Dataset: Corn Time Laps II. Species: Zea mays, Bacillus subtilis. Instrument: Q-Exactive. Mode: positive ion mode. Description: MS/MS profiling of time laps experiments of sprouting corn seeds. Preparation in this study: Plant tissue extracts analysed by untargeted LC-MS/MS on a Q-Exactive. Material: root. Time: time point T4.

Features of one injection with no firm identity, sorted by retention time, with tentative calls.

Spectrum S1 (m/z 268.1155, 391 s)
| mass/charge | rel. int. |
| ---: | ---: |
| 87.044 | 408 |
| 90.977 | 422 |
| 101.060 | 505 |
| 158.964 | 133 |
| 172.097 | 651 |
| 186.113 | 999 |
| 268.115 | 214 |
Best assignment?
Likely formula C11H19NO5 ([M+Na]+, ion C11H19NNaO5+). This ion alone may not settle the call.
Peak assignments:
87.044 C4H7O2+
101.060 C5H9O2+
172.097 C8H14NO3+ (C3H5NaO2 lost)
186.113 C9H16NO3+ (C2H3NaO2 lost)
268.115 precursor

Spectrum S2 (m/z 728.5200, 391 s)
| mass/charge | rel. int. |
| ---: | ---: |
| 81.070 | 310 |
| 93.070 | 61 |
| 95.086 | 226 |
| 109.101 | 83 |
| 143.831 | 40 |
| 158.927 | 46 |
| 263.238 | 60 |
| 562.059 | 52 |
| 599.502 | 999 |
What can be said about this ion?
Likely CCCCCC=CCC=CCCCCCCCC(=O)OCC(COP(=O)(O)OC)OC(=O)CCCCCCCC=CCC=CCCCCC or a close isomer (C40H71O8P, [M+NH4]+).
Peak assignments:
81.070 C6H9+
93.070 C7H9+
95.086 C7H11+
109.101 C8H13+
263.238 C18H31O+
599.502 C39H67O4+
Candidates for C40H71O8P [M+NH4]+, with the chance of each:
CCCCCC=CCC=CCCCCCCCC(=O)OCC(COP(=O)(O)OC)OC(=O)CCCCCCCC=CCC=CCCCCC: 0.71
CCC=CCC=CCC=CCCCCCCCCCC(=O)OC(COC(=O)CCCCCCCC=CCCCCCC)COP(=O)(O)OC: 0.03
not listed: 0.26

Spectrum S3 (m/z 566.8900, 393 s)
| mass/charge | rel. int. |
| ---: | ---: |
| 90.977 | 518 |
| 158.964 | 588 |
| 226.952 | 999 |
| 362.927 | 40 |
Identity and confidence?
Reads as inorganic or metal-containing ion.

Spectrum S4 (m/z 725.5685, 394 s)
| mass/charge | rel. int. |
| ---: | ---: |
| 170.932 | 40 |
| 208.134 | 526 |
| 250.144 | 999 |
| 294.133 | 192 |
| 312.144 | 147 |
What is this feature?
Formula candidates: C41H77N2O8+, score 0.59. Under C41H77N2O8+: main product ions: 312.144 C15H22NO6+, 294.133 C15H20NO5+, 250.144 C14H20NO3+, 208.134 C12H18NO2+.

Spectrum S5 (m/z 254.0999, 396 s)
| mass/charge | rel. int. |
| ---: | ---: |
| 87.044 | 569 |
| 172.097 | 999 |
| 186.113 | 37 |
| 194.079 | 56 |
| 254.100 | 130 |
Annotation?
[M+Na]+ of C10H17NO5; best candidate, uncertain: 2-[acetyl(2-acetyloxyethyl)amino]ethyl acetate, CC(=O)OCCN(CCOC(C)=O)C(C)=O.
Peak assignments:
87.044 C4H7O2+
172.097 C8H14NO3+ (C2H3NaO2 lost)
194.079 C8H13NNaO3+ (C2H4O2 lost)
254.100 precursor
Candidates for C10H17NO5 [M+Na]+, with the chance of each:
2-[acetyl(2-acetyloxyethyl)amino]ethyl acetate, CC(=O)OCCN(CCOC(C)=O)C(C)=O: 0.65
not listed: 0.35

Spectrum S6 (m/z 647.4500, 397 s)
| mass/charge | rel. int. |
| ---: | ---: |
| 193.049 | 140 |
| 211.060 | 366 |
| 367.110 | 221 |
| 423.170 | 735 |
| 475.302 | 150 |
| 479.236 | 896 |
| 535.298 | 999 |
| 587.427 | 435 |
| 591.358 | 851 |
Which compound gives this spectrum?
Composition C36H64NaO8+; not identified further. This scan alone may not settle the call.

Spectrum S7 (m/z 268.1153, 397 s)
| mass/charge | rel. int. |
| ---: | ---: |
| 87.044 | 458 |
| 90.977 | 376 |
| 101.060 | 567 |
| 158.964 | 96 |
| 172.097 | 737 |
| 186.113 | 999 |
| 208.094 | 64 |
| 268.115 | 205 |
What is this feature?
Best ion formula, uncertain: C11H19NNaO5+. This ion alone may not settle the call.
Peak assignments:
87.044 C4H7O2+
101.060 C5H9O2+
172.097 C8H14NO3+ (C3H5NaO2 lost)
186.113 C9H16NO3+ (C2H3NaO2 lost)
208.094 C9H15NNaO3+ (C2H4O2 lost)
268.115 precursor

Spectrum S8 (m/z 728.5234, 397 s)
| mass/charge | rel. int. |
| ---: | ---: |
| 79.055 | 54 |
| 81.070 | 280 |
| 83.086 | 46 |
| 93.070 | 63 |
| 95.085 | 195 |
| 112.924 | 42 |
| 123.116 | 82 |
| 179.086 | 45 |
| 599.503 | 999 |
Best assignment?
Likely CCCCCC=CCC=CCCCCCCCC(=O)OCC(COP(=O)(O)OC)OC(=O)CCCCCCCC=CCC=CCCCCC or a close isomer (C40H71O8P, [M+NH4]+).
Peak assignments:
79.055 C6H7+
81.070 C6H9+
83.086 C6H11+
93.070 C7H9+
95.085 C7H11+
123.116 C9H15+
179.086 C14H11+
599.503 C39H67O4+
Candidates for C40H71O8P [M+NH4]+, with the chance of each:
CCCCCC=CCC=CCCCCCCCC(=O)OCC(COP(=O)(O)OC)OC(=O)CCCCCCCC=CCC=CCCCCC: 0.71
CCC=CCC=CCC=CCCCCCCCCCC(=O)OC(COC(=O)CCCCCCCC=CCCCCCC)COP(=O)(O)OC: 0.03
not listed: 0.26

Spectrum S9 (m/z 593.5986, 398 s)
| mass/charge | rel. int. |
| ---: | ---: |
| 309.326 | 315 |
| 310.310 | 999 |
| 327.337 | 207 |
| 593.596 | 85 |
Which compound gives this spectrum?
Likely CCCCCCCCCCCCCCCCCC(=O)NCCNC(=O)CCCCCCCCCCCCCCCCC or a close isomer (C38H76N2O2, [M+H]+). Class: Fatty Acyls.
Peak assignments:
309.326 C20H41N2+
310.310 C20H40NO+
327.337 C20H43N2O+
593.596 precursor
Candidates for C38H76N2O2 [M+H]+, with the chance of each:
CCCCCCCCCCCCCCCCCC(=O)NCCNC(=O)CCCCCCCCCCCCCCCCC: 0.75
not listed: 0.25

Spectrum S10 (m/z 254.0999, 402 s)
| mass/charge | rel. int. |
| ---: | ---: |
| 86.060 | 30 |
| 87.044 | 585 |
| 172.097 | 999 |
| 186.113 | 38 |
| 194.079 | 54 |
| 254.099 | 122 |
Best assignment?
[M+Na]+ of C10H17NO5; best candidate, uncertain: 2-[acetyl(2-acetyloxyethyl)amino]ethyl acetate, CC(=O)OCCN(CCOC(C)=O)C(C)=O. Class: Carboxylic acids and derivatives.
Peak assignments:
87.044 C4H7O2+
172.097 C8H14NO3+ (C2H3NaO2 lost)
194.079 C8H13NNaO3+ (C2H4O2 lost)
254.099 precursor
Candidates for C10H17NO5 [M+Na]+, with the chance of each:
2-[acetyl(2-acetyloxyethyl)amino]ethyl acetate, CC(=O)OCCN(CCOC(C)=O)C(C)=O: 0.65
not listed: 0.35

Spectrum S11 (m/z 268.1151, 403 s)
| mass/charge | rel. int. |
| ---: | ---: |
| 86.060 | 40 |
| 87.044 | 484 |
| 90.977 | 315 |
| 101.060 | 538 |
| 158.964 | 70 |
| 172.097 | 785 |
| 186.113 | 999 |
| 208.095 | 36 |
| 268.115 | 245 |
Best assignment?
Best ion formula, uncertain: C11H19NNaO5+. This ion alone may not settle the call.
Peak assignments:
86.060 C4H8NO+
87.044 C4H7O2+
101.060 C5H9O2+
172.097 C8H14NO3+ (C3H5NaO2 lost)
186.113 C9H16NO3+ (C2H3NaO2 lost)
268.115 precursor

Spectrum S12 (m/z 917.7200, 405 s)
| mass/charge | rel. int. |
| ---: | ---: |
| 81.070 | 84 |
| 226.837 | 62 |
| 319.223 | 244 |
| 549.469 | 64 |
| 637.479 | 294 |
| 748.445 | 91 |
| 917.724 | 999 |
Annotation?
Best ion formula, uncertain: C57H98NaO7+.
Peak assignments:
81.070 C6H9+
319.223 C18H32NaO3+
549.469 C38H61O2+
637.479 C39H66NaO5+
917.724 precursor

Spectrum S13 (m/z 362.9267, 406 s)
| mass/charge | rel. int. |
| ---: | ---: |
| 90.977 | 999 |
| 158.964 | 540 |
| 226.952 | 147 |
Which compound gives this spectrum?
Reads as salt cluster ion (C5H5O10Na6+).

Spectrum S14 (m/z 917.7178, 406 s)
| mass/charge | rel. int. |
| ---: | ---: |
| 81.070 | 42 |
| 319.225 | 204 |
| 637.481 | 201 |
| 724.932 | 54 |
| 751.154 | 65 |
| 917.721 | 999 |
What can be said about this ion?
Best ion formula, uncertain: C57H98NaO7+.
Peak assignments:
81.070 C6H9+
319.225 C18H32NaO3+
917.721 precursor

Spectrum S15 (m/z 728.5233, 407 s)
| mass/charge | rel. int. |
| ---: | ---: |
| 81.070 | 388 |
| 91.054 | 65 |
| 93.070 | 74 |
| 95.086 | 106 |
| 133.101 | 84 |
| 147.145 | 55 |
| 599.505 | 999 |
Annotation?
Tentatively CCCCCC=CCC=CCCCCCCCC(=O)OCC(COP(=O)(O)OC)OC(=O)CCCCCCCC=CCC=CCCCCC or a related isomer (C40H71O8P, [M+NH4]+). This scan alone may not settle the call.
Peak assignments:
81.070 C6H9+
91.054 C7H7+
93.070 C7H9+
95.086 C7H11+
133.101 C10H13+
599.505 C39H67O4+
Candidates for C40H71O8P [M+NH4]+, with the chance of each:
CCCCCC=CCC=CCCCCCCCC(=O)OCC(COP(=O)(O)OC)OC(=O)CCCCCCCC=CCC=CCCCCC: 0.68
not listed: 0.32

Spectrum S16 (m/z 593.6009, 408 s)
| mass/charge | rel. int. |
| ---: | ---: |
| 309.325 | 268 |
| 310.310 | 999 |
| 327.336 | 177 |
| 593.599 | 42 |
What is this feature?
Likely CCCCCCCCCCCCCCCCCC(=O)NCCNC(=O)CCCCCCCCCCCCCCCCC or a close isomer (C38H76N2O2, [M+H]+). Class: Fatty Acyls.
Peak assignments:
309.325 C20H41N2+
310.310 C20H40NO+
327.336 C20H43N2O+
593.599 precursor
Candidates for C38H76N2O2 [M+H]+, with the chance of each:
CCCCCCCCCCCCCCCCCC(=O)NCCNC(=O)CCCCCCCCCCCCCCCCC: 0.75
not listed: 0.25

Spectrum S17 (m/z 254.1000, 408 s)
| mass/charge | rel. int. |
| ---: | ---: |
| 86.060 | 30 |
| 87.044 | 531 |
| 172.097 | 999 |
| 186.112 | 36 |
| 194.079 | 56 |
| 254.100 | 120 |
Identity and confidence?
[M+Na]+ of C10H17NO5; best candidate, uncertain: 2-[acetyl(2-acetyloxyethyl)amino]ethyl acetate, CC(=O)OCCN(CCOC(C)=O)C(C)=O.
Peak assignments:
87.044 C4H7O2+
172.097 C8H14NO3+ (C2H3NaO2 lost)
194.079 C8H13NNaO3+ (C2H4O2 lost)
254.100 precursor
Candidates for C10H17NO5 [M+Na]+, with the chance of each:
2-[acetyl(2-acetyloxyethyl)amino]ethyl acetate, CC(=O)OCCN(CCOC(C)=O)C(C)=O: 0.65
not listed: 0.35

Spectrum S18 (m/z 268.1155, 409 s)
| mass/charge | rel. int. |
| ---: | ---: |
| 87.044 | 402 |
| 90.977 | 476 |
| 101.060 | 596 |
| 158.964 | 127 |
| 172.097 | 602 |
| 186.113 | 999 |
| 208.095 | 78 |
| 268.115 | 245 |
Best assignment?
Likely formula C11H19NO5 ([M+Na]+, ion C11H19NNaO5+). This ion alone may not settle the call.
Peak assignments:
87.044 C4H7O2+
101.060 C5H9O2+
172.097 C8H14NO3+ (C3H5NaO2 lost)
186.113 C9H16NO3+ (C2H3NaO2 lost)
208.095 C9H15NNaO3+ (C2H4O2 lost)
268.115 precursor

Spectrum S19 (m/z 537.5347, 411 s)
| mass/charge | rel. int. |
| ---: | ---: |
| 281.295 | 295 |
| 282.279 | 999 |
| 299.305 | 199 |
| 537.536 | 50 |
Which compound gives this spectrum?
Likely N-[2-(hexadecanoylamino)ethyl]hexadecanamide, CCCCCCCCCCCCCCCC(=O)NCCNC(=O)CCCCCCCCCCCCCCC or a close isomer (C34H68N2O2, [M+H]+).
Peak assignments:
281.295 C18H37N2+
282.279 C18H36NO+
299.305 C18H39N2O+
537.536 precursor
Candidates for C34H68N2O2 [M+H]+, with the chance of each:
N-[2-(hexadecanoylamino)ethyl]hexadecanamide, CCCCCCCCCCCCCCCC(=O)NCCNC(=O)CCCCCCCCCCCCCCC: 0.73
2-hexyl-N-[2-(2-hexyldecanoylamino)ethyl]decanamide, CCCCCCCCC(CCCCCC)C(=O)NCCNC(=O)C(CCCCCC)CCCCCCCC: 0.04
not listed: 0.23

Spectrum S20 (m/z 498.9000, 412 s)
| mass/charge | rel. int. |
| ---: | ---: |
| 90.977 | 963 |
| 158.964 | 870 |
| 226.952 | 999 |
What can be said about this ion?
Reads as salt cluster ion (C7H3O10F6Na6+).

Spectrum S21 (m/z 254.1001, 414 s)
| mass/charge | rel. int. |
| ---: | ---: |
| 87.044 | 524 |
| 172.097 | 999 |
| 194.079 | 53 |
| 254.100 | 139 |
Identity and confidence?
[M+Na]+ of C10H17NO5; best candidate, uncertain: 2-[acetyl(2-acetyloxyethyl)amino]ethyl acetate, CC(=O)OCCN(CCOC(C)=O)C(C)=O.
Peak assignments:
87.044 C4H7O2+
172.097 C8H14NO3+ (C2H3NaO2 lost)
194.079 C8H13NNaO3+ (C2H4O2 lost)
254.100 precursor
Candidates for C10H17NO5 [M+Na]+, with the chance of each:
2-[acetyl(2-acetyloxyethyl)amino]ethyl acetate, CC(=O)OCCN(CCOC(C)=O)C(C)=O: 0.65
not listed: 0.35

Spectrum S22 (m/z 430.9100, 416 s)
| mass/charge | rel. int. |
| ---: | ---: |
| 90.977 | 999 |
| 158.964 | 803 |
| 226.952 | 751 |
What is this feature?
Reads as inorganic or metal-containing ion.

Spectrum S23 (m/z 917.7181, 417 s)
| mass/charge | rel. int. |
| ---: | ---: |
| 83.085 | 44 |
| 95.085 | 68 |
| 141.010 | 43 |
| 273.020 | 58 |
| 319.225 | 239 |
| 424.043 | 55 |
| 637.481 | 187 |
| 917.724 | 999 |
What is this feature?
Best ion formula, uncertain: C57H98NaO7+.
Peak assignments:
83.085 C6H11+
95.085 C7H11+
319.225 C18H32NaO3+
917.724 precursor

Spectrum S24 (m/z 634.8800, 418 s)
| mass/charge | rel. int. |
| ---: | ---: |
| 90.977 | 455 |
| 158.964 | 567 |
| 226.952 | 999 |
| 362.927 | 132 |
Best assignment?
Reads as inorganic or metal-containing ion.

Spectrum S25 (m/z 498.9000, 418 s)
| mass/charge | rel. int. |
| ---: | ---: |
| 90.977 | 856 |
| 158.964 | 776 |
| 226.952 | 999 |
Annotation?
Reads as salt cluster ion (C7H3O10F6Na6+).

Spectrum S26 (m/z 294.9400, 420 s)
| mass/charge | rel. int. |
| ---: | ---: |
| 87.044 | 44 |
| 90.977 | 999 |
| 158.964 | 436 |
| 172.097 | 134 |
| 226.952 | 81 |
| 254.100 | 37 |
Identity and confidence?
Reads as inorganic or metal-containing ion.

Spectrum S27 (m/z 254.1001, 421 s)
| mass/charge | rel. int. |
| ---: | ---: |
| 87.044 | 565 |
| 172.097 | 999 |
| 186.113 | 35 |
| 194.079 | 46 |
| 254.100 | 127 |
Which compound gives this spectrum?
[M+Na]+ of C10H17NO5; best candidate, uncertain: 2-[acetyl(2-acetyloxyethyl)amino]ethyl acetate, CC(=O)OCCN(CCOC(C)=O)C(C)=O. Class: Carboxylic acids and derivatives.
Peak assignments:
87.044 C4H7O2+
172.097 C8H14NO3+ (C2H3NaO2 lost)
194.079 C8H13NNaO3+ (C2H4O2 lost)
254.100 precursor
Candidates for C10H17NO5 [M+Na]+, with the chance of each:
2-[acetyl(2-acetyloxyethyl)amino]ethyl acetate, CC(=O)OCCN(CCOC(C)=O)C(C)=O: 0.65
not listed: 0.35

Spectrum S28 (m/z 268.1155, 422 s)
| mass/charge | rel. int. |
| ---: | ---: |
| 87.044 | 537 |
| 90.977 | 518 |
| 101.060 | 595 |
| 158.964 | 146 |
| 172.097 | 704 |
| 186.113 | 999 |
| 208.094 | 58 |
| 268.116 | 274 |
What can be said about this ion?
Likely formula C11H19NO5 ([M+Na]+, ion C11H19NNaO5+). This ion alone may not settle the call.
Peak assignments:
87.044 C4H7O2+
101.060 C5H9O2+
172.097 C8H14NO3+ (C3H5NaO2 lost)
186.113 C9H16NO3+ (C2H3NaO2 lost)
208.094 C9H15NNaO3+ (C2H4O2 lost)
268.116 precursor

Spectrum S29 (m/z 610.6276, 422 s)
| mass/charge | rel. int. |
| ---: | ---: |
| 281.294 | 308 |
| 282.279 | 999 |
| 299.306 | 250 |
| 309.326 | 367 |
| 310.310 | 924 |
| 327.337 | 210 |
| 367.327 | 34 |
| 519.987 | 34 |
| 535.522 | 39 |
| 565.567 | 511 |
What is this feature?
Best ion formula, uncertain: C38H80N3O2+. This ion alone may not settle the call.
Peak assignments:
281.294 C18H37N2+
282.279 C18H36NO+
299.306 C18H39N2O+
309.326 C20H41N2+
310.310 C20H40NO+
327.337 C20H43N2O+
565.567 C36H73N2O2+ (C2H7N lost)

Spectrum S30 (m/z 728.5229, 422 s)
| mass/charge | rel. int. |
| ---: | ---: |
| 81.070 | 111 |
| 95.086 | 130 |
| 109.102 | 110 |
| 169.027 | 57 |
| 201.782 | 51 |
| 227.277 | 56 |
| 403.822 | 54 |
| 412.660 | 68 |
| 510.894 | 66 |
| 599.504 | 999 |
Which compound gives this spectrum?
Tentatively CCCCCC=CCC=CCCCCCCCC(=O)OCC(COP(=O)(O)OC)OC(=O)CCCCCCCC=CCC=CCCCCC or a related isomer (C40H71O8P, [M+NH4]+). This scan alone may not settle the call.
Peak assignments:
81.070 C6H9+
95.086 C7H11+
109.102 C8H13+
169.027 C4H10O5P+
599.504 C39H67O4+
Candidates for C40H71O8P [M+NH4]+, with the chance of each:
CCCCCC=CCC=CCCCCCCCC(=O)OCC(COP(=O)(O)OC)OC(=O)CCCCCCCC=CCC=CCCCCC: 0.69
not listed: 0.31

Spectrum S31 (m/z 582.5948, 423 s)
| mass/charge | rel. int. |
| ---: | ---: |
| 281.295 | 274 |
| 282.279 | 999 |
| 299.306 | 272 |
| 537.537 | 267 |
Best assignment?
Tentatively N-[2-(hexadecanoylamino)ethyl]octadecanamide, CCCCCCCCCCCCCCCCCC(=O)NCCNC(=O)CCCCCCCCCCCCCCC or a related isomer (C36H72N2O2, [M+NH4]+).
Peak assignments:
281.295 C18H37N2+
282.279 C18H36NO+
299.306 C18H39N2O+
537.537 C34H69N2O2+ (C2H7N lost)
Candidates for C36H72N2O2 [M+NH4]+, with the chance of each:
N-[2-(hexadecanoylamino)ethyl]octadecanamide, CCCCCCCCCCCCCCCCCC(=O)NCCNC(=O)CCCCCCCCCCCCCCC: 0.65
not listed: 0.35

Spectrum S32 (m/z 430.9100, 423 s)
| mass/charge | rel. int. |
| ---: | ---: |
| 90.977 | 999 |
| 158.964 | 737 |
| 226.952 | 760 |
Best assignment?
Reads as inorganic or metal-containing ion.

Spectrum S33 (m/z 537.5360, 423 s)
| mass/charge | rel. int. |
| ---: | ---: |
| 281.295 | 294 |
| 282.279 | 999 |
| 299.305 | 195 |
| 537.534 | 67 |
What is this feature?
Likely N-[2-(hexadecanoylamino)ethyl]hexadecanamide, CCCCCCCCCCCCCCCC(=O)NCCNC(=O)CCCCCCCCCCCCCCC or a close isomer (C34H68N2O2, [M+H]+).
Peak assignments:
281.295 C18H37N2+
282.279 C18H36NO+
299.305 C18H39N2O+
537.534 precursor
Candidates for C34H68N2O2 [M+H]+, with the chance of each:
N-[2-(hexadecanoylamino)ethyl]hexadecanamide, CCCCCCCCCCCCCCCC(=O)NCCNC(=O)CCCCCCCCCCCCCCC: 0.73
2-hexyl-N-[2-(2-hexyldecanoylamino)ethyl]decanamide, CCCCCCCCC(CCCCCC)C(=O)NCCNC(=O)C(CCCCCC)CCCCCCCC: 0.04
not listed: 0.23

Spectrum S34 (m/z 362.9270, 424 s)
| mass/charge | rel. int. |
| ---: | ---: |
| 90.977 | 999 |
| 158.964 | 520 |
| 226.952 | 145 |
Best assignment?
Reads as salt cluster ion (C5H5O10Na6+).
